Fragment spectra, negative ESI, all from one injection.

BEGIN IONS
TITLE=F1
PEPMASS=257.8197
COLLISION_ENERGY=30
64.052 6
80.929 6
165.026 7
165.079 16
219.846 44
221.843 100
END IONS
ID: Likely inorganic or metal-containing ion. A better scan would help confirm this. RT = 556 s

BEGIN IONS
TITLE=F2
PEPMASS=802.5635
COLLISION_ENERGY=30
78.958 9
85.026 9
149.195 12
165.027 11
165.079 20
165.968 12
174.029 10
253.219 79 C16H29O2-
281.248 100 C18H33O2-
323.344 15
432.059 13
565.680 15
645.143 14
660.303 16
END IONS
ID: Composition C43H81NO10P-; not identified further. A better scan would help confirm this. RT = 555 s

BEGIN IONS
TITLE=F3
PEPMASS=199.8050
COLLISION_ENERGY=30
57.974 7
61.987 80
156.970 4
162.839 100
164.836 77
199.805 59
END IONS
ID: Likely inorganic or metal-containing ion. A better scan would help confirm this. RT = 571 s

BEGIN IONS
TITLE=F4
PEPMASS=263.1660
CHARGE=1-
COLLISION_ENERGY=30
147.081 4
165.088 5
219.176 25 C15H23O- (loss of CO2)
263.166 100 C16H23O3- precursor
END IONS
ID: Tentative composition C16H23O3-. A better scan would help confirm this. RT = 544 s

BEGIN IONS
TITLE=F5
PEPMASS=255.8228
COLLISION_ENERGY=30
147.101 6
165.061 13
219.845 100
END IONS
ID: Likely inorganic or metal-containing ion. A better scan would help confirm this. RT = 563 s

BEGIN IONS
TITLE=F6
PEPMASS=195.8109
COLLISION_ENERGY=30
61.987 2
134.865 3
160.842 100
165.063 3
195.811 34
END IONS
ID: Likely inorganic or metal-containing ion. A better scan would help confirm this. RT = 563 s

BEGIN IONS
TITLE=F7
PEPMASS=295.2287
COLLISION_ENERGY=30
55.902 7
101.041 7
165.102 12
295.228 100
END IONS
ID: Tentative composition C18H31O3-. A better scan would help confirm this. RT = 534 s

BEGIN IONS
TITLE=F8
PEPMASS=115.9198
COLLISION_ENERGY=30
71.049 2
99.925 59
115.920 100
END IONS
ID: Likely inorganic or metal-containing ion. A better scan would help confirm this. RT = 528 s

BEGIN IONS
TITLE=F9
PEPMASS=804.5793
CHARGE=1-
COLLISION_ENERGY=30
78.958 13
165.084 7
168.043 7
253.220 4
255.234 69 C16H31O2-
260.044 4
281.250 100 C18H33O2-
346.916 4
353.899 4
432.048 5
474.406 4
514.226 4
561.996 4
660.327 8
END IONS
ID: Probably PC 34:1, C42H82NO8P, as [M+HCOO]-. A better scan would help confirm this. RT = 551 s

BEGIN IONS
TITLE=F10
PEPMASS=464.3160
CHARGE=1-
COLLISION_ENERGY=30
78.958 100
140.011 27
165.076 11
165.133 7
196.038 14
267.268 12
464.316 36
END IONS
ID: Composition C23H47NO6P-; not identified further. A better scan would help confirm this. RT = 568 s

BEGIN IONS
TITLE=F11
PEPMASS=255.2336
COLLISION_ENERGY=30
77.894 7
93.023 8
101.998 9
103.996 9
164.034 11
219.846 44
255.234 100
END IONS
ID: Composition C16H31O2-; not identified further. May be an in-source fragment. The spectrum may be mixed. RT = 576 s

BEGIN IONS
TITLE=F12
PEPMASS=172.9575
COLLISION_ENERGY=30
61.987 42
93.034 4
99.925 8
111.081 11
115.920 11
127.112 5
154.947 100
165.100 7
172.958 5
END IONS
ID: Likely inorganic or metal-containing ion. RT = 541 s

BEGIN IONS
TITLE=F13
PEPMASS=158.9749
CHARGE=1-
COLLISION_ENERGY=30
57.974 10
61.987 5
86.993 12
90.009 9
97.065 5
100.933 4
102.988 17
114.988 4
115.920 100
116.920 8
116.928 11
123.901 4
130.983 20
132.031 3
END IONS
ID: Likely inorganic or metal-containing ion. The spectrum may be mixed. RT = 561 s

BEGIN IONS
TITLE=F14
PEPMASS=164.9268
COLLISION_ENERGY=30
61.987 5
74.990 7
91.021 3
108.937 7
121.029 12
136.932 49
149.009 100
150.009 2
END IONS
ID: Likely inorganic or metal-containing ion. A better scan would help confirm this. The spectrum may be mixed. RT = 527 s

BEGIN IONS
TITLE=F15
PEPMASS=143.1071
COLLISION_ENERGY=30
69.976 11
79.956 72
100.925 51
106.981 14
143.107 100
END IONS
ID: Likely inorganic or metal-containing ion. A better scan would help confirm this. RT = 576 s

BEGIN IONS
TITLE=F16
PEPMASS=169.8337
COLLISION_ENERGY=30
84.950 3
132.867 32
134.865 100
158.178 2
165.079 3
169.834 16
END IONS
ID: Likely inorganic or metal-containing ion. RT = 566 s

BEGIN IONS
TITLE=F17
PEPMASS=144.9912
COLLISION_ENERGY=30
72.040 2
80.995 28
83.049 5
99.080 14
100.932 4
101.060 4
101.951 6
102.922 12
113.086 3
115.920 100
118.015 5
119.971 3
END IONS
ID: Likely inorganic or metal-containing ion. RT = 539 s

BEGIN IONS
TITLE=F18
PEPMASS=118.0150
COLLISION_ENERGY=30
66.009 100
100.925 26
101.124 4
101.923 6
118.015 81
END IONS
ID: Composition C3H4NO4-; not identified further. A better scan would help confirm this. The spectrum may be mixed. RT = 553 s

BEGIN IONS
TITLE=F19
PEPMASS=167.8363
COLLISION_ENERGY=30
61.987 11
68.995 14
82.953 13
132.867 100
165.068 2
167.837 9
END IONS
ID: Likely inorganic or metal-containing ion. RT = 565 s

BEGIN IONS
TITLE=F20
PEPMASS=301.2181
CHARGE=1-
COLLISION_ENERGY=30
59.012 58
59.015 9 C2H3O2-
71.013 8
165.004 10
203.181 17 C15H23- (loss of C5H6O2)
257.229 87 C19H29- (loss of CO2)
301.218 100 C20H29O2- precursor
END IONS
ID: C20H29O2-; most likely C20H30O2 as [M-H]-. No structure assigned. A better scan would help confirm this. RT = 582 s

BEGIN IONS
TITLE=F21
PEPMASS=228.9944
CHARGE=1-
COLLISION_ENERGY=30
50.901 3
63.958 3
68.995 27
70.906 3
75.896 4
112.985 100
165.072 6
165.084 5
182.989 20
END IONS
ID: Composition C4H3F6O4-; not identified further. This ion alone may not settle the call. RT = 566 s

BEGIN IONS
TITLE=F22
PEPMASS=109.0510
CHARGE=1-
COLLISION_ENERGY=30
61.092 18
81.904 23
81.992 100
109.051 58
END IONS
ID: Tentative composition C3H9O4-. A better scan would help confirm this. Some main peaks are unassigned, so the spectrum may be mixed. RT = 546 s

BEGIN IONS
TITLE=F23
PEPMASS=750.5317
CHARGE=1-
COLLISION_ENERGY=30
78.958 45
126.996 8
165.081 12 C9H11NO2-•
208.258 8
227.203 100 C14H27O2-
255.233 67 C16H31O2-
341.348 8
341.383 9
432.063 12
548.818 8
658.027 11
660.264 16
660.364 10
690.517 11
END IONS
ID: C39H77NO10P-; most likely C38H76NO8P as [M+HCOO]-. No structure assigned. A better scan would help confirm this. RT = 539 s

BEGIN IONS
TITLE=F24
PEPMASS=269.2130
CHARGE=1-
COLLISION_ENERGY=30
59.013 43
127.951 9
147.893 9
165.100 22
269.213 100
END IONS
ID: Tentative composition C16H29O3-. A better scan would help confirm this. RT = 542 s

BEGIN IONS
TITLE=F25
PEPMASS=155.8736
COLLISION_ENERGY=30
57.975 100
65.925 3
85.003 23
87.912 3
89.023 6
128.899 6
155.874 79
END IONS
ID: Likely inorganic or metal-containing ion. RT = 544 s

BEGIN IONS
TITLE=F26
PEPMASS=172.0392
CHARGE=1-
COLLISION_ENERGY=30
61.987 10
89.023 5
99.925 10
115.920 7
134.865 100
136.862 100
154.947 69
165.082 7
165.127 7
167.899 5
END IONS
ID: Likely inorganic or metal-containing ion. The spectrum may be mixed. RT = 558 s

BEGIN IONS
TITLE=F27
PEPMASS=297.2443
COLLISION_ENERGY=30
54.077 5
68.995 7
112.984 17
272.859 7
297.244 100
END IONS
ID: Tentative composition C18H33O3-. RT = 552 s

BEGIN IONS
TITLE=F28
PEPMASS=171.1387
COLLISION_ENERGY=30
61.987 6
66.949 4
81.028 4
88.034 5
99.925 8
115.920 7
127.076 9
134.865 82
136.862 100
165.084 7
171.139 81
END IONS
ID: Likely inorganic or metal-containing ion. The spectrum may be mixed. RT = 557 s

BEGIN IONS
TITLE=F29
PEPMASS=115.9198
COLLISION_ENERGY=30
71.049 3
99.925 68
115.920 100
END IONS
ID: Likely inorganic or metal-containing ion. A better scan would help confirm this. RT = 555 s

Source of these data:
Species: Homo sapiens
Acquired on: Thermo Q Exactive Orbitrap
Strain: 5637 bladder cancer cell line
Material: cultured cells
Method: negative mode, reversed phase
Time: 24 h
Sample: chromatography: Reversed phase; Acquity UPLC HSS T3 (150 x 2.1mm,1.8um); sample source: T24 cells
Study: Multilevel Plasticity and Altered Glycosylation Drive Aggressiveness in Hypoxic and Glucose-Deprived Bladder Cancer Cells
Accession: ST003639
